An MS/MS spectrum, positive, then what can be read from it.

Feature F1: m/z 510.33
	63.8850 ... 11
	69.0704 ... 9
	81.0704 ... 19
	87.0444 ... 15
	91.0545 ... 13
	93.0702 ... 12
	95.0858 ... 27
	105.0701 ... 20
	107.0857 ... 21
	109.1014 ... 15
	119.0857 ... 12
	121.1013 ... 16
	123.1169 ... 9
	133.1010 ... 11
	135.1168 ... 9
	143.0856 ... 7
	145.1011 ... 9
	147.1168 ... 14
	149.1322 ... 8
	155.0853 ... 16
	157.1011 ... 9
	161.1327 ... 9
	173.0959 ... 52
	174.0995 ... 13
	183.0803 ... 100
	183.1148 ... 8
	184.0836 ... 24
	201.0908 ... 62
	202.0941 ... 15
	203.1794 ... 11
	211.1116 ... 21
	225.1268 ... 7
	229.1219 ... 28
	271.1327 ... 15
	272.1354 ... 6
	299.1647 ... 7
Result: Low-mass fragments fit 161.1327 C12H17+, 157.1011 C12H13+, 155.0853 C12H11+, 149.1322 C11H17+, 147.1168 C11H15+, 145.1011 C11H13+, 143.0856 C11H11+, 135.1168 C10H15+, 133.1010 C10H13+, 123.1169 C9H15+, 119.0857 C9H11+, 109.1014 C8H13+, 107.0857 C8H11+, 105.0701 C8H9+, 95.0858 C7H11+, 93.0702 C7H9+, 91.0545 C7H7+, 87.0444 C4H7O2+, 81.0704 C6H9+, 69.0704 C5H9+. Retention time: 360 s.

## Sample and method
Species: Euphorbiaceae
Acquired on: Q-Exactive Plus
Study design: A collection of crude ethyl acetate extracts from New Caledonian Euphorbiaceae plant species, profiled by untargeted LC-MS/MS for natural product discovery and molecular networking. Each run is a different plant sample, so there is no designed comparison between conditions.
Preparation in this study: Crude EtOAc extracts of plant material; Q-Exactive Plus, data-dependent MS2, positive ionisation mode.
Run details: setting: New Caledonia; extract: ethyl acetate; method: Q-Exactive Plus, ddMS2, positive mode; material: plant crude extract
Project: New Caledonian Euphorbiaceae part1
